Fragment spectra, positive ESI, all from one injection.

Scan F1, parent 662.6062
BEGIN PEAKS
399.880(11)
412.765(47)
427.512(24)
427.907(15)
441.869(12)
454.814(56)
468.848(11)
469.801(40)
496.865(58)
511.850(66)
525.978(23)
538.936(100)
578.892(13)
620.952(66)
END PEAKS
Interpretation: Ion formula probably C40H81NNaO4+. Another ion of the same compound would help confirm this. Some main peaks are unassigned, so the spectrum may be mixed. Eluted at 1913 s.

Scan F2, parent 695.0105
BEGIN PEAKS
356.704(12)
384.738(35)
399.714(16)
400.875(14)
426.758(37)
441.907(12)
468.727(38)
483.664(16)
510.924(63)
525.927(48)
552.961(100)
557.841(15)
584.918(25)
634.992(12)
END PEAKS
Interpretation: Likely inorganic or metal-containing ion. Eluted at 1913 s.

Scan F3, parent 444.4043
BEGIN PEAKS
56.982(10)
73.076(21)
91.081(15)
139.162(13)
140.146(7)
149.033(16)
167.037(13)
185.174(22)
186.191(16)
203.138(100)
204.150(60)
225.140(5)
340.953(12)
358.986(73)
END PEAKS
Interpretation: Composition C26H54NO4+; not identified further. A better scan would help confirm this. Some main peaks are unassigned, so the spectrum may be mixed. Eluted at 1914 s.

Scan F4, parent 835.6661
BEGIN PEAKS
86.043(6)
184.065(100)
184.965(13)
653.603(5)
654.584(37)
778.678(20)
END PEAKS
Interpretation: Likely formula C47H93N2O6P ([M+Na]+, ion C47H93N2NaO6P+). Likely class: Sphingolipids. A better scan would help confirm this. Eluted at 1918 s.

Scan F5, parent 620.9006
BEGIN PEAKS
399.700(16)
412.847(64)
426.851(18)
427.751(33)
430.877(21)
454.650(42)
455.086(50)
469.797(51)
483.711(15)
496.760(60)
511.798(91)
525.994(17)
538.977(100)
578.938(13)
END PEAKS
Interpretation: Likely inorganic or metal-containing ion. Eluted at 1918 s.

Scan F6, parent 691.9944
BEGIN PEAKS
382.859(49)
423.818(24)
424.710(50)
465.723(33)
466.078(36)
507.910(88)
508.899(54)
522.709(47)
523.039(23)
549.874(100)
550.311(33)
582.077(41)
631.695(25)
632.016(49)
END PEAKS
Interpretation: Likely inorganic or metal-containing ion. Eluted at 1916 s.

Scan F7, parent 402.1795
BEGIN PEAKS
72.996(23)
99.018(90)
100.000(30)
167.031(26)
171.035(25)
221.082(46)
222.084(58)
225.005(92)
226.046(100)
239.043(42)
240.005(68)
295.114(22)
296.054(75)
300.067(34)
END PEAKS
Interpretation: Not annotated. Eluted at 1918 s.

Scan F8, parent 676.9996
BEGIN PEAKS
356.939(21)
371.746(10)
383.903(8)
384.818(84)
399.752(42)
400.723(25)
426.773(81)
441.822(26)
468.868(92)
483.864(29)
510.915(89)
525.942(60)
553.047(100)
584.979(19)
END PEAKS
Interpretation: Likely inorganic or metal-containing ion. Eluted at 1916 s.

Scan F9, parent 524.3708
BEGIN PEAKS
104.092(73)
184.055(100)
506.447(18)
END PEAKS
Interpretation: Ion formula probably C26H55NO7P+. A better scan would help confirm this. Eluted at 1915 s.

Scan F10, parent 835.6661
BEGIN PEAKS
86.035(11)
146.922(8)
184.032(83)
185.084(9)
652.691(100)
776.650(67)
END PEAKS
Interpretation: Composition C47H93N2NaO6P+; not identified further. A better scan would help confirm this. Eluted at 1914 s.

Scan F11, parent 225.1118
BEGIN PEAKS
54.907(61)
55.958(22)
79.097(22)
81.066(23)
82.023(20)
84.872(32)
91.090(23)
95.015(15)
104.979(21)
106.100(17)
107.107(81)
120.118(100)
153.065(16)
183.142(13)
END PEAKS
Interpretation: Composition C12H17O4+; not identified further. A better scan would help confirm this. Some main peaks are unassigned, so the spectrum may be mixed. Eluted at 1915 s.

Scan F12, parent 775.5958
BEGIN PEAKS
146.876(13)
184.099(100) C12H12N2+•
185.084(11)
386.854(5)
512.786(9)
516.990(4)
572.376(4)
593.647(6)
594.606(14)
607.931(5)
653.603(30)
717.981(6)
718.527(13)
760.392(7)
END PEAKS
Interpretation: Likely the lipid PC 34:2 (C42H80NO8P, [M+NH4]+). Eluted at 1915 s.

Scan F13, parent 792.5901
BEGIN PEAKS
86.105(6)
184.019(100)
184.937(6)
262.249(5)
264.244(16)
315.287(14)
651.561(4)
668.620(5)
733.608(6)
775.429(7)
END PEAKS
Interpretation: Composition C46H83NO7P+; not identified further. A better scan would help confirm this. Some main peaks are unassigned, so the spectrum may be mixed. Eluted at 1916 s.

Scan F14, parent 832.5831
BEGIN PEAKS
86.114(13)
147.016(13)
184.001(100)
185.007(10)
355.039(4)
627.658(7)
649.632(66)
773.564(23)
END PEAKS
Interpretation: Ion formula probably C48H83NO8P+. A better scan would help confirm this. Eluted at 1918 s.

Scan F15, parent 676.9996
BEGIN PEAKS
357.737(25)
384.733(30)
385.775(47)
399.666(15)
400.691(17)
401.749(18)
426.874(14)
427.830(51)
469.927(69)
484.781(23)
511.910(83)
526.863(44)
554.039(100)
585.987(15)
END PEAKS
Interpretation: Likely inorganic or metal-containing ion. Eluted at 1918 s.

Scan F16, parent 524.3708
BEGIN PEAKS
71.072(5)
86.027(7)
87.023(5)
95.049(5) C6H7O+
184.015(100) C7H7NO3P+
185.041(30)
359.996(4)
469.165(8)
507.281(15)
507.616(9)
END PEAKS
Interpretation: Ion formula probably C26H55NO7P+. Eluted at 1918 s.

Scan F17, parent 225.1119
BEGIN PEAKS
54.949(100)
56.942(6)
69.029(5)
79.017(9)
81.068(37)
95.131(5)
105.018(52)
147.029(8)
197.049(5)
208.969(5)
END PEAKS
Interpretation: Composition C12H17O4+; not identified further. A better scan would help confirm this. Eluted at 1913 s.

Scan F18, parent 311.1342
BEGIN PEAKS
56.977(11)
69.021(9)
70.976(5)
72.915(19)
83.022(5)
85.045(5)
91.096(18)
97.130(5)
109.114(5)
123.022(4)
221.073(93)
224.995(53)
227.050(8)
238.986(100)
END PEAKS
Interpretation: Likely siloxane background ion. A better scan would help confirm this. Eluted at 1919 s.

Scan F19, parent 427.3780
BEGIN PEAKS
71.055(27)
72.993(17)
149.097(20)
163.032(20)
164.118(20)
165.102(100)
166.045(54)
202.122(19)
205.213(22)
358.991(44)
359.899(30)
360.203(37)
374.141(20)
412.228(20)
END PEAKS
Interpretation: Ion formula probably C26H51O4+. A better scan would help confirm this. Some main peaks are unassigned, so the spectrum may be mixed. Eluted at 1913 s.

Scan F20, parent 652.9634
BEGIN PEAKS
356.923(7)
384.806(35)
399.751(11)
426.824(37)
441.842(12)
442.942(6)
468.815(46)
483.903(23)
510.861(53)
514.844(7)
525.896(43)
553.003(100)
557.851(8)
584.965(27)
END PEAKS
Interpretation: Likely inorganic or metal-containing ion. Eluted at 1918 s.

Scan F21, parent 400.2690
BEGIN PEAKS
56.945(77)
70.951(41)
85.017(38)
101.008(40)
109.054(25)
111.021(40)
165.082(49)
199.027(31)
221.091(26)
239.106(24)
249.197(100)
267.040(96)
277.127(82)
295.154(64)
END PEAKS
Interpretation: Ion formula probably C21H38NO6+. A better scan would help confirm this. Some main peaks are unassigned, so the spectrum may be mixed. Eluted at 1913 s.

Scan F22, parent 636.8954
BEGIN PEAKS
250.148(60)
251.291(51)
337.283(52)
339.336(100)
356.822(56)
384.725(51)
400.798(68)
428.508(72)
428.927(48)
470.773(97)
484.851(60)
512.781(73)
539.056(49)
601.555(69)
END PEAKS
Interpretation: Likely inorganic or metal-containing ion. Eluted at 1914 s.

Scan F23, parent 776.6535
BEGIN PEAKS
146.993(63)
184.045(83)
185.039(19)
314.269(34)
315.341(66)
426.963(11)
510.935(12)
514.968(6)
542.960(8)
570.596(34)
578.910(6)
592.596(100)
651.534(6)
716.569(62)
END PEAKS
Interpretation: Ion formula probably C44H91NO7P+. Eluted at 1919 s.

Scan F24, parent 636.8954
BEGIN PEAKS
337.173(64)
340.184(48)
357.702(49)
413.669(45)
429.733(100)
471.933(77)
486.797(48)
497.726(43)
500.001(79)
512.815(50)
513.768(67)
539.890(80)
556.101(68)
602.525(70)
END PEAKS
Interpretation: Likely inorganic or metal-containing ion. Eluted at 1916 s.

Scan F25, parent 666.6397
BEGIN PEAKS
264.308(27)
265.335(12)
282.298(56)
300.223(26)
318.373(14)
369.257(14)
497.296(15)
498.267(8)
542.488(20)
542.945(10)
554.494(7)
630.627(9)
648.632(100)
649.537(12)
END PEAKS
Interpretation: Ion formula probably C42H84NO4+. Eluted at 1916 s.

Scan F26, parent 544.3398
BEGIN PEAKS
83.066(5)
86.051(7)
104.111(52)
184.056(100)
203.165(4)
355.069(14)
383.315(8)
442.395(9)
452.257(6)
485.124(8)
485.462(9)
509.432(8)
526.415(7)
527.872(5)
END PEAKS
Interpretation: Ion formula probably C28H51NO7P+. Eluted at 1918 s.

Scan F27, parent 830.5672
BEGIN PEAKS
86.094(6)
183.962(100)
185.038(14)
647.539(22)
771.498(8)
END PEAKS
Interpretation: Ion formula probably C46H82NNaO8P+. Eluted at 1916 s.

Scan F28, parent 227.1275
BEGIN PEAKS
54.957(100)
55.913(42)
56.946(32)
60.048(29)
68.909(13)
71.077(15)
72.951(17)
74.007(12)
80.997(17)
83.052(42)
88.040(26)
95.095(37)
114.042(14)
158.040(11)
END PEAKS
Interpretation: Ion formula probably C12H19O4+. A better scan would help confirm this. Some main peaks are unassigned, so the spectrum may be mixed. Eluted at 1914 s.

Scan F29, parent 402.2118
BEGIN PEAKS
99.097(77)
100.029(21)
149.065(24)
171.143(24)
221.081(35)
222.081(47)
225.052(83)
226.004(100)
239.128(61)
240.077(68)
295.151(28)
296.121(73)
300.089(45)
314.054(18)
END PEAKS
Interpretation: Likely siloxane background ion. A better scan would help confirm this. Eluted at 1916 s.

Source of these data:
Species: Homo sapiens
Mass spectrometer: Orbitrap Eclipse
Study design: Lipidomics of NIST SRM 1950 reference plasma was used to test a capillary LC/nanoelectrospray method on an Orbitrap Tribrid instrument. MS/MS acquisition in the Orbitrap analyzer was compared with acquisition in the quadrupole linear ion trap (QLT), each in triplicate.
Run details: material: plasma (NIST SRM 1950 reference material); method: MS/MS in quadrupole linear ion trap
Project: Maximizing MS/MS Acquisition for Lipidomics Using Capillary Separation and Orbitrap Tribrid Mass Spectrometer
Tags: lipidomics, nanoLC, tribrid instrument
